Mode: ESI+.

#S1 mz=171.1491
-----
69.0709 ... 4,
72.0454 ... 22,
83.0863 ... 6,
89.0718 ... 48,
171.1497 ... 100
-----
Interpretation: Low-mass fragments fit 89.0718 C3H9N2O+, 83.0863 C6H11+. Elutes at 2350 s.

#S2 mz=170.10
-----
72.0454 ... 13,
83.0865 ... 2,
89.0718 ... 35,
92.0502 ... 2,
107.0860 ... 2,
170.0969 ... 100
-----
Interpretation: Low-mass fragments fit 107.0860 C8H11+. Elutes at 2341 s.

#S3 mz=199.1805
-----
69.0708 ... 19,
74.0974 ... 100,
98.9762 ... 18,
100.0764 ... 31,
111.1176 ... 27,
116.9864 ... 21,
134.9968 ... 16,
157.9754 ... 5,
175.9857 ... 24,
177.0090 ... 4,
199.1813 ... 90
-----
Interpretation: Low-mass fragments fit 111.1176 C8H15+, 100.0764 C5H10NO+, 74.0974 C4H12N+, 69.0708 C5H9+. Elutes at 2340 s.

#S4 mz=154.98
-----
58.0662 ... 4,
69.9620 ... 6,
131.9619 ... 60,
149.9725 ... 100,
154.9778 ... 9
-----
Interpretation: Reads as inorganic or metal-containing ion. Elutes at 2343 s.

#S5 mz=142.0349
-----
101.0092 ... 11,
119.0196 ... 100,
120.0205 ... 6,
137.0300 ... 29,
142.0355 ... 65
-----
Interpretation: Reads as magnesium adduct ion (MgC4H8NO3+). Elutes at 2355 s.

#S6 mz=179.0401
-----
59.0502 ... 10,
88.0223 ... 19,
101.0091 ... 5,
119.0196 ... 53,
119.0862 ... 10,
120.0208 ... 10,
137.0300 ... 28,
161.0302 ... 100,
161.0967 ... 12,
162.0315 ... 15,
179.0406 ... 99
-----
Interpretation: Unassigned. Elutes at 2338 s.

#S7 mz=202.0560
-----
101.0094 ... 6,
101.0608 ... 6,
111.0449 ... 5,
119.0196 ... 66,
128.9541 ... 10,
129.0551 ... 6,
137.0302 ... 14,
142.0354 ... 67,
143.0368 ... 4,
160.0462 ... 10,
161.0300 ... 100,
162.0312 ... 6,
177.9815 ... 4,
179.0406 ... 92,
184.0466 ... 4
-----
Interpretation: Not annotated. Elutes at 2339 s.

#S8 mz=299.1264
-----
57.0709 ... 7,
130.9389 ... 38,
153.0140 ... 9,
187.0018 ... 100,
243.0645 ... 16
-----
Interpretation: Not annotated. Elutes at 2344 s.

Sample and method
Mass spectrometer: Q Exactive
Preparation in this study: Chemical standards dissolved in methanol, 2 µl injection, positive mode MS/MS on Q Exactive.
Sample: run type: standard; method: positive mode MS/MS, Q Exactive, 2 µl injection; material: chemical standards of root exudate compounds; extract: methanol
Project: Library of exudate compounds
